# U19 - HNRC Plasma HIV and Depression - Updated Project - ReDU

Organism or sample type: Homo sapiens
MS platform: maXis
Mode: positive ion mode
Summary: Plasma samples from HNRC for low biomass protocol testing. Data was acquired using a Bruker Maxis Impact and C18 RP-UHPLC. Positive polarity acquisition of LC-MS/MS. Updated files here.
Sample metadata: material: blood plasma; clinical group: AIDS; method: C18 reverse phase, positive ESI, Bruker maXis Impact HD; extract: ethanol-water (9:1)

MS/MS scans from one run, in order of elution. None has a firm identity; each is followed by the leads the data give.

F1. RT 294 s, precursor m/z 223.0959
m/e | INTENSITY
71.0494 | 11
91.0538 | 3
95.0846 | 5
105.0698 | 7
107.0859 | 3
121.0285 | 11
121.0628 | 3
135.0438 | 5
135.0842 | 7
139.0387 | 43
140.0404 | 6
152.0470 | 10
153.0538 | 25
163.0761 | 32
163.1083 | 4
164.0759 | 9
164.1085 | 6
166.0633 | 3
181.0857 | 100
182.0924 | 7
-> Composition C12H15O4+; not identified further. Class: Fatty Acyls.
Chance of each structure for C12H16O5 [M+H-H2O]+: 30% CMPF, CCCc1oc(CCC(=O)O)c(C(=O)O)c1C | 70% none of these
Peak assignments: m/z 71.0494 C4H7O+ | m/z 95.0846 C7H11+ | m/z 105.0698 C8H9+ | m/z 121.0285 C7H5O2+ | m/z 135.0438 C8H7O2+ loss of C4H8O2 | m/z 139.0387 C7H7O3+ loss of C5H8O | m/z 152.0470 C8H8O3+• | m/z 153.0538 C8H9O3+ loss of C4H6O | m/z 163.0761 C10H11O2+ loss of C2H4O2 | m/z 181.0857 C10H13O3+ loss of C2H2O

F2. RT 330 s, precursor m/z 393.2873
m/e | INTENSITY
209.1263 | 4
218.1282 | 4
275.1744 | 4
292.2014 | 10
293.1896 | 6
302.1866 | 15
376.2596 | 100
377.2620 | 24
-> Tentatively CC(C)(C)C(=O)Nc1cc(NC(=O)C(C)(C)C)cc(NC(=O)C(C)(C)C)c1 (C21H33N3O3, [M+NH4]+). Class: Benzene and substituted derivatives.
Chance of each structure for C21H33N3O3 [M+NH4]+: 67% CC(C)(C)C(=O)Nc1cc(NC(=O)C(C)(C)C)cc(NC(=O)C(C)(C)C)c1 | 5% N-[3,5-bis(2-methylbutanoylamino)phenyl]-2-methylbutanamide, CCC(C)C(=O)Nc1cc(NC(=O)C(C)CC)cc(NC(=O)C(C)CC)c1 | 28% none of these
Peak assignments: m/z 275.1744 C16H23N2O2+ | m/z 292.2014 C16H26N3O2+ | m/z 302.1866 C19H26O3+• | m/z 376.2596 C21H34N3O3+ loss of NH3

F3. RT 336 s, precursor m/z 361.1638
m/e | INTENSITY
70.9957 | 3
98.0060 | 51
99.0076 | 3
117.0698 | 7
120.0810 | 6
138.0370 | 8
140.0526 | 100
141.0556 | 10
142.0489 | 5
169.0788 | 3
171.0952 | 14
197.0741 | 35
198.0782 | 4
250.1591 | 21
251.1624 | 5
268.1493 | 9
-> Small ions: 120.0810 C8H10N+, 117.0698 C9H9+. No formula scored well. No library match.

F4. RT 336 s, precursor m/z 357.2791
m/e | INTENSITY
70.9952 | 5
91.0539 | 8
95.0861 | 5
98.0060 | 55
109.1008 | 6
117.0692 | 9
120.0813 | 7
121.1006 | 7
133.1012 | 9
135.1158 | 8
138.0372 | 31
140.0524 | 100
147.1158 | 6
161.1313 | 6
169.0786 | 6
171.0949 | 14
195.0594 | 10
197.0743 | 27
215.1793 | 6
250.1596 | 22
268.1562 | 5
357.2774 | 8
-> Small ions: 133.1012 C10H13+, 121.1006 C9H13+, 117.0692 C9H9+, 109.1008 C8H13+, 91.0539 C7H7+. No formula scored well. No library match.

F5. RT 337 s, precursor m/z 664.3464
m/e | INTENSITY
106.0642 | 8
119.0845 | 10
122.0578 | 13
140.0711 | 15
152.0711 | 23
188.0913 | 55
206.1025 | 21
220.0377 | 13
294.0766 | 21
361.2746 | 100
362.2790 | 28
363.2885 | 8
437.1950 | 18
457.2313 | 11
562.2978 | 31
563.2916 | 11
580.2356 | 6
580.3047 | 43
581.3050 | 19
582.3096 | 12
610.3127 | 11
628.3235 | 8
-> Ion C31H55NO12P+, likely [M+H]+ of C31H54NO12P; structure open.
Chance of each structure for C31H54NO12P [M+H]+: 13% CCCCCC=CCC=CCC=CCC=CCCCC(=O)OC(CO)COP(=O)(O)OCCNCC1(O)OCC(O)C(O)C1O (in silico) | 6% CCCCCC=CCC=CCC=CCC=CCCCC(=O)OCC(O)COP(=O)(O)OCCNCC1(O)OCC(O)C(O)C1O (in silico) | 81% none of these
Peak assignments: m/z 106.0642 C7H8N+ | m/z 119.0845 C9H11+ | m/z 140.0711 C7H10NO2+ | m/z 152.0711 C8H10NO2+ | m/z 188.0913 C8H14NO4+ | m/z 206.1025 C8H16NO5+ | m/z 294.0766 C17H12NO4+ | m/z 361.2746 C23H37O3+ | m/z 363.2885 C23H39O3+ | m/z 457.2313 C22H35NO9+• | m/z 580.3047 C30H47NO8P+ loss of CH8O4 | m/z 610.3127 C31H49NO9P+ loss of 3 H2O | m/z 628.3235 C31H51NO10P+ loss of 2 H2O

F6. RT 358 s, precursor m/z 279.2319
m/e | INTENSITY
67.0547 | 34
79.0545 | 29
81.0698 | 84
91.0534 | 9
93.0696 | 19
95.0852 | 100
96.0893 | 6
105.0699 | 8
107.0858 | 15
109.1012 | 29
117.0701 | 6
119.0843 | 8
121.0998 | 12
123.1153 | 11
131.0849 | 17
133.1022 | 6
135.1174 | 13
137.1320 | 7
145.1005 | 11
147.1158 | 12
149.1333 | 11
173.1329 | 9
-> Likely the lipid FA 18:3 (C18H30O2, [M+H]+).
Peak assignments: m/z 67.0547 C5H7+ | m/z 79.0545 C6H7+ | m/z 81.0698 C6H9+ | m/z 91.0534 C7H7+ | m/z 93.0696 C7H9+ | m/z 95.0852 C7H11+ | m/z 105.0699 C8H9+ | m/z 107.0858 C8H11+ | m/z 109.1012 C8H13+ | m/z 117.0701 C9H9+ | m/z 131.0849 C10H11+ | m/z 135.1174 C10H15+ | m/z 137.1320 C10H17+ | m/z 145.1005 C11H13+ | m/z 147.1158 C11H15+

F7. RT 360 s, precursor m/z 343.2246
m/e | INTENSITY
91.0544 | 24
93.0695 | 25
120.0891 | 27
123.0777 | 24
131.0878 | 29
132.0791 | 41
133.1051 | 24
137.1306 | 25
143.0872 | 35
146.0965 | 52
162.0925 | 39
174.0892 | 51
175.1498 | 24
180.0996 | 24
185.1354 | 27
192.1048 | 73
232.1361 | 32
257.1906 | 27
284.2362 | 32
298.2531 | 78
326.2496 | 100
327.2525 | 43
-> Small ions: 93.0695 C7H9+, 91.0544 C7H7+. Often a marker: 91.0544 (benzyl or tropylium); isomers are possible. No formula scored well. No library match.

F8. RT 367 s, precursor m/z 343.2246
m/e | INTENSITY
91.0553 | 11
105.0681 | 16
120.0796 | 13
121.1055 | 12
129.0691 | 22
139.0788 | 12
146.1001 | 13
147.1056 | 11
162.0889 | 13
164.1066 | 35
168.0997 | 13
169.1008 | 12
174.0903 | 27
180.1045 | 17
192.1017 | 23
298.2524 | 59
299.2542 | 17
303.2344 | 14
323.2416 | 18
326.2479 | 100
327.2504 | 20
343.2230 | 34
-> Small ions: 169.1008 C13H13+, 164.1066 C10H14NO+, 129.0691 C10H9+. No formula scored well. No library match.

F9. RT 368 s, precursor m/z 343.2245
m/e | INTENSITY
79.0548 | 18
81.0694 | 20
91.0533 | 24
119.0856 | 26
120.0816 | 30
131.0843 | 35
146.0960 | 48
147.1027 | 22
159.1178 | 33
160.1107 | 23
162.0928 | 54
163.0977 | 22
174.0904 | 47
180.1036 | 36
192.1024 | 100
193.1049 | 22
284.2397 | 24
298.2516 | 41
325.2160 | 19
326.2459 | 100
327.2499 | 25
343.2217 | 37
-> Small ions: 119.0856 C9H11+, 81.0694 C6H9+, 79.0548 C6H7+. No formula scored well. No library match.

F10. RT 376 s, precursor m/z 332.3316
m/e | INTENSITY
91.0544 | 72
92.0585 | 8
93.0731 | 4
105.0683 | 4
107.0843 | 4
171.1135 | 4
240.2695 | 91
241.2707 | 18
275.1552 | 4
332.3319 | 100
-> Best ion formula, uncertain: C23H42N+. The call may need more than this one scan.

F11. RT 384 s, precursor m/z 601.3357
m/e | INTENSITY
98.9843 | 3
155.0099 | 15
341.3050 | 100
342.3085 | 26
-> Likely the lipid LPI 18:0 (C27H53O12P, [M+H]+).
Peak assignments: m/z 155.0099 C3H8O5P+ | m/z 341.3050 C21H41O3+

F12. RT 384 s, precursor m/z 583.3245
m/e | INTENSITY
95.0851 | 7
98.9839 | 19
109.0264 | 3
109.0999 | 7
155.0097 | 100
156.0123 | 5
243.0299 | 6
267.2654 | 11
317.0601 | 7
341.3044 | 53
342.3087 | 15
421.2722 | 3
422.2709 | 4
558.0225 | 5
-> Likely the lipid LPI 18:0 (C27H53O12P, [M+H-H2O]+).
Peak assignments: m/z 95.0851 C7H11+ | m/z 98.9839 H4O4P+ | m/z 155.0097 C3H8O5P+ | m/z 341.3044 C21H41O3+

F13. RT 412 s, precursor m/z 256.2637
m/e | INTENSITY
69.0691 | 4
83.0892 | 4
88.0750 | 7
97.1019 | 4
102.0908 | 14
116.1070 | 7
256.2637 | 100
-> Likely Palmitamide, CCCCCCCCCCCCCCCC(N)=O or a close isomer (C16H33NO, [M+H]+). Class: Fatty Acyls.
Chance of each structure for C16H33NO [M+H]+: 38% Palmitamide, CCCCCCCCCCCCCCCC(N)=O | 62% none of these
Peak assignments: m/z 69.0691 C5H9+ | m/z 88.0750 C4H10NO+ | m/z 97.1019 C7H13+ | m/z 102.0908 C5H12NO+ | m/z 116.1070 C6H14NO+ | m/z 256.2637 C16H34NO+ (precursor)

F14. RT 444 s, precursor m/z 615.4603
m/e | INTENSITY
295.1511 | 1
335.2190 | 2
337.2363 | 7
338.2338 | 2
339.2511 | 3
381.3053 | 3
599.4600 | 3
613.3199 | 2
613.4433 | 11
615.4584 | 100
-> Ion C36H64NaO6+, likely [M+Na]+ of C36H64O6; structure open.

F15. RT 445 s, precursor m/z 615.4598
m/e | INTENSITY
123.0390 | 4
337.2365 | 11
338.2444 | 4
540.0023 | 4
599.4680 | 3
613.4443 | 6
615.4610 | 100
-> Best ion formula, uncertain: C36H64NaO6+. This scan alone may not settle the call.

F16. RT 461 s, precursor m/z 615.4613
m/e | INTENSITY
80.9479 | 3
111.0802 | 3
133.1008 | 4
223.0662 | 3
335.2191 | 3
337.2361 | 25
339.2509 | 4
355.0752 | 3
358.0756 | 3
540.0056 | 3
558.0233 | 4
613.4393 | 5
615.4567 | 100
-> Best ion formula, uncertain: C36H64NaO6+. This scan alone may not settle the call.
Peak assignments: m/z 111.0802 C7H11O+ | m/z 133.1008 C10H13+ | m/z 335.2191 C18H32NaO4+ | m/z 337.2361 C20H33O4+ | m/z 339.2509 C18H36NaO4+ | m/z 615.4567 C36H64NaO6+ (precursor)

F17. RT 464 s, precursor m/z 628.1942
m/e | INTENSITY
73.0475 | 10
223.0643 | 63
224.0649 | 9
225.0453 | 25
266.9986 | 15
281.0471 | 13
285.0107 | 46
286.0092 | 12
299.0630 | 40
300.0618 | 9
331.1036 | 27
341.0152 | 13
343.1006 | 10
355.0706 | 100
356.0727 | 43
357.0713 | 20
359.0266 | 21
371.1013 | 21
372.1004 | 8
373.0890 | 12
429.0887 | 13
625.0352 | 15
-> Likely siloxane background ion.

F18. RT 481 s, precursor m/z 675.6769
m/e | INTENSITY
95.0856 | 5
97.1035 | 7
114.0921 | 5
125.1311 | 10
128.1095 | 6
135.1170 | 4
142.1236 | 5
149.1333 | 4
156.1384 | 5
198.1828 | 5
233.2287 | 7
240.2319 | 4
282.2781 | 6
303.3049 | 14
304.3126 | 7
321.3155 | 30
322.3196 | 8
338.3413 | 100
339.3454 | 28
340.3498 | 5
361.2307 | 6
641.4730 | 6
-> Tentatively the lipid FA 22:1 amide (C22H43NO, [2M+H]+). Another ion of the same compound would help confirm this.
Peak assignments: m/z 95.0856 C7H11+ | m/z 114.0921 C6H12NO+ | m/z 135.1170 C10H15+ | m/z 149.1333 C11H17+ | m/z 156.1384 C9H18NO+ | m/z 240.2319 C15H30NO+ | m/z 282.2781 C18H36NO+ | m/z 303.3049 C22H39+ | m/z 321.3155 C22H41O+ | m/z 338.3413 C22H44NO+

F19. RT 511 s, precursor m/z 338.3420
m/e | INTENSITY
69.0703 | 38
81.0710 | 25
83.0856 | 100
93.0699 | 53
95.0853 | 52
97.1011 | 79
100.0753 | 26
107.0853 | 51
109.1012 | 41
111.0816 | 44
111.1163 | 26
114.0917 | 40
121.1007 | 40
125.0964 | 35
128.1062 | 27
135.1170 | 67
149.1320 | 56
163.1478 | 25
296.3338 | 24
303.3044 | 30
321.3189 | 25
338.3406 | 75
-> Ion C22H44NO+, likely [M+H]+ of C22H43NO; structure open. Class: Fatty Acyls.
Peak assignments: m/z 69.0703 C5H9+ | m/z 83.0856 C6H11+ | m/z 93.0699 C7H9+ | m/z 95.0853 C7H11+ | m/z 97.1011 C7H13+ | m/z 100.0753 C5H10NO+ | m/z 107.0853 C8H11+ | m/z 109.1012 C8H13+ | m/z 111.1163 C8H15+ | m/z 114.0917 C6H12NO+ | m/z 121.1007 C9H13+ | m/z 125.0964 C8H13O+ | m/z 128.1062 C7H14NO+ | m/z 135.1170 C10H15+ | m/z 149.1320 C11H17+ | m/z 163.1478 C12H19+ | m/z 303.3044 C22H39+ loss of H2O + NH3 | m/z 338.3406 C22H44NO+ (precursor)

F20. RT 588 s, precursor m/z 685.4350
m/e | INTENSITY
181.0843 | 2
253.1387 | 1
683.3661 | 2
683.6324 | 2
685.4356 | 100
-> Composition C42H63NaO4P+; not identified further. Another ion of the same compound would help confirm this.

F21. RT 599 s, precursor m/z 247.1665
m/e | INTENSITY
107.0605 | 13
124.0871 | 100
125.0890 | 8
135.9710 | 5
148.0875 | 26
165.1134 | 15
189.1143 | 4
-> Best ion formula, uncertain: C12H19N6+.
Peak assignments: m/z 107.0605 C6H7N2+ | m/z 124.0871 C6H10N3+ | m/z 148.0875 C8H10N3+ loss of C4H9N3 | m/z 165.1134 C8H13N4+ loss of C4H6N2

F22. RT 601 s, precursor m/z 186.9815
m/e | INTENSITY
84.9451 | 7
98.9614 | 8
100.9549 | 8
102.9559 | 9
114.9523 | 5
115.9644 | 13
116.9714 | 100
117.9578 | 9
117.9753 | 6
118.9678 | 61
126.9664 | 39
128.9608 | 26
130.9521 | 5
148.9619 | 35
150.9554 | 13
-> Likely inorganic or metal-containing ion.
